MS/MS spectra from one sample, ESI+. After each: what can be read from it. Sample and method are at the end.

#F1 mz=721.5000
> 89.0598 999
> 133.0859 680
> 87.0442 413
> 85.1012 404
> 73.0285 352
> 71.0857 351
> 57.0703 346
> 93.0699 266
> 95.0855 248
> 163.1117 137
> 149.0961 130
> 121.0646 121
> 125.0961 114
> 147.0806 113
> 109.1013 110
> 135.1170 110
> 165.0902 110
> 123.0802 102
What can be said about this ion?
Candidate ion formulas, none certain: C38H74O10P+, score 0.36; C40H69N2O9+, score 0.20. Small ions: 135.1170 C10H15+, 109.1013 C8H13+, 95.0855 C7H11+, 93.0699 C7H9+, 89.0598 C4H9O2+, 87.0442 C4H7O2+, 85.1012 C6H13+, 73.0285 C3H5O2+, 71.0857 C5H11+, 57.0703 C4H9+. Commonly read as 89.0598 (polyethylene glycol unit), though other structures fit. It comes off at 291 s.

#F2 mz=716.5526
> 89.0597 999 = C4H9O2+
> 133.0859 636
> 71.0858 342 = C5H11+
> 57.0704 323 = C4H9+
> 85.1013 235 = C6H13+
> 177.1121 177 = C8H17O4+
> 87.0441 116 = C4H7O2+
> 117.0910 83 = C6H13O2+
> 73.0651 81 = C4H9O+
> 447.3471 52
> 69.0702 38
> 97.1012 38
> 90.0631 35
> 99.1168 35
> 83.0857 34
> 197.2259 34
> 131.0700 33
> 134.0894 30
What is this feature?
Tentatively CCCCCCCCCCCCCCOCCOCCOCCOCCOCCOCCOCCOCCOCCOCCOCCO or a related isomer (C36H74O12, [M+NH4]+). Class: Organooxygen compounds. (p = 0.56). It comes off at 291 s.
Ranked candidates for C36H74O12 [M+NH4]+: CCCCCCCCCCCCCCOCCOCCOCCOCCOCCOCCOCCOCCOCCOCCOCCO: 0.56; none of these: 0.44

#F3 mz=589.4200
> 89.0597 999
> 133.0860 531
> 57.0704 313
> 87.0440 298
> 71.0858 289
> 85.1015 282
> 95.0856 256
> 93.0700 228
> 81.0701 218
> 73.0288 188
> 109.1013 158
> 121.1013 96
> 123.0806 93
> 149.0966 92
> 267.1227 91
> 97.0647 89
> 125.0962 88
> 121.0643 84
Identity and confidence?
Candidate ion formulas, none certain: C32H62O7P+, score 0.18. Small ions: 149.0966 C10H13O+, 109.1013 C8H13+, 95.0856 C7H11+, 93.0700 C7H9+, 89.0597 C4H9O2+, 87.0440 C4H7O2+, 85.1015 C6H13+, 81.0701 C6H9+, 73.0288 C3H5O2+, 71.0858 C5H11+, 57.0704 C4H9+. Commonly read as 89.0597 (polyethylene glycol unit), though other structures fit. It comes off at 290 s.

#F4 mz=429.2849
> 225.0758 999 = C11H13O5+
> 71.0494 519 = C4H7O+
> 179.0702 375 = C10H11O3+
> 151.0753 293 = C9H11O2+
> 197.0807 279 = C10H13O4+
> 125.0960 254
> 226.0791 109
> 207.0651 91 = C11H11O4+
> 243.0861 82 = C11H15O6+ (loss of C12H26O)
> 253.1432 65 = C14H21O4+ (loss of C9H20O3)
> 135.0803 50
> 107.0855 49 = C8H11+
> 281.1381 43
> 57.0703 39
> 299.1485 36
> 180.0737 35
> 125.0597 33
> 198.0839 31
Identity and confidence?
Ion C23H41O7+, likely [M+H]+ of C23H40O7; structure open. (p = 0.89). It comes off at 291 s.

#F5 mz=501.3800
> 501.3766 999 = C28H53O7+ (precursor)
> 89.0598 115
> 87.0442 98 = C4H7O2+
> 57.0703 67 = C4H9+
> 81.0700 66 = C6H9+
> 109.0648 61 = C7H9O+
> 59.0495 57 = C3H7O+
> 95.0854 51 = C7H11+
> 71.0858 50 = C5H11+
> 97.0648 40 = C6H9O+
> 133.0856 40
> 109.1009 37 = C8H13+
> 93.0697 36 = C7H9+
> 85.1011 36 = C6H13+
> 95.0491 35 = C6H7O+
> 83.0855 35 = C6H11+
> 107.0854 34 = C8H11+
> 121.1014 30
What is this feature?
Best ion formula, uncertain: C28H53O7+. A better scan would help confirm this. (p = 0.67). It comes off at 290 s.

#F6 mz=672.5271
> 89.0597 999 = C4H9O2+
> 133.0859 586
> 71.0858 330 = C5H11+
> 57.0703 288 = C4H9+
> 85.1012 221 = C6H13+
> 177.1122 158 = C8H17O4+
> 87.0441 93 = C4H7O2+
> 73.0650 76 = C4H9O+
> 117.0909 75 = C6H13O2+
> 447.3462 42
> 83.0857 36
> 97.1012 32
> 69.0701 31
> 134.0892 31
> 197.2263 31
> 99.1167 31
> 131.0703 29
> 90.0630 26
Identity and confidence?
Tentatively CCCCCCCCCCCCCCOCCOCCOCCOCCOCCOCCOCCOCCOCCOCCO or a related isomer (C34H70O11, [M+NH4]+). Class: Organooxygen compounds. (p = 0.59). It comes off at 292 s.
Ranked candidates for C34H70O11 [M+NH4]+: CCCCCCCCCCCCCCOCCOCCOCCOCCOCCOCCOCCOCCOCCOCCO: 0.59; none of these: 0.41

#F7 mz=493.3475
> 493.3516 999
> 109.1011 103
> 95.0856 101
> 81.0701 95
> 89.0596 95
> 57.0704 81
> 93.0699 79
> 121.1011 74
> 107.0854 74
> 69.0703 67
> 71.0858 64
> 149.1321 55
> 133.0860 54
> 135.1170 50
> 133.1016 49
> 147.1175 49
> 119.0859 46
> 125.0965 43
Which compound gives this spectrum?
Candidate ion formulas, none certain: C24H49N2O8+, score 0.13. Small ions: 149.1321 C11H17+, 147.1175 C11H15+, 135.1170 C10H15+, 119.0859 C9H11+, 109.1011 C8H13+, 107.0854 C8H11+, 95.0856 C7H11+, 93.0699 C7H9+, 89.0596 C4H9O2+, 81.0701 C6H9+, 71.0858 C5H11+, 69.0703 C5H9+, 57.0704 C4H9+. Commonly read as 89.0596 (polyethylene glycol unit), though other structures fit. It comes off at 292 s.

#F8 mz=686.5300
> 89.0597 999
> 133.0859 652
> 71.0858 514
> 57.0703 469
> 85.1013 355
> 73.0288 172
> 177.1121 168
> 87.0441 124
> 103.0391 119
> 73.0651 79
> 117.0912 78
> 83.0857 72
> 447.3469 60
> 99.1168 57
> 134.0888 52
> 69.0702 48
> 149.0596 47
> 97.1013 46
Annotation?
Small ions: 103.0391 C4H7O3+, 99.1168 C7H15+, 89.0597 C4H9O2+, 87.0441 C4H7O2+, 85.1013 C6H13+, 83.0857 C6H11+, 73.0288 C3H5O2+, 71.0858 C5H11+, 57.0703 C4H9+. Commonly read as 89.0597 (polyethylene glycol unit), though other structures fit. It comes off at 290 s.

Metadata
Organism or sample type: Homo sapiens
Instrument: Q Exactive
Material: oral cavity swab
Method: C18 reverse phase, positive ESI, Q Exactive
Time: day 7
Extract: ethanol-water (9:1)
Accession: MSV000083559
